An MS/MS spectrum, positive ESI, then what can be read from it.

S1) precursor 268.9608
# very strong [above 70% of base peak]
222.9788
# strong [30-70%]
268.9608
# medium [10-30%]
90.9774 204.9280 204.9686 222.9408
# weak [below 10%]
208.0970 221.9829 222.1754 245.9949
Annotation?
Likely inorganic or metal-containing ion. Observed at 41 s.

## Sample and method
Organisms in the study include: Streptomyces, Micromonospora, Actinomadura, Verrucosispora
Instrument: Q Exactive
Preparation in this study: Strains grown 7 days in medium A1 at 30 C, broth extracted with EtOAc, dissolved in MeOH at 2 mg/mL; Vanquish UHPLC, Kinetex C18 column, Q Exactive positive mode DDA.
Medium: medium A1
Material: bacterial culture crude extract
Strain: PTE-055
Method: Q Exactive, C18, positive mode
Time: 7 days
Extract: ethyl acetate
Data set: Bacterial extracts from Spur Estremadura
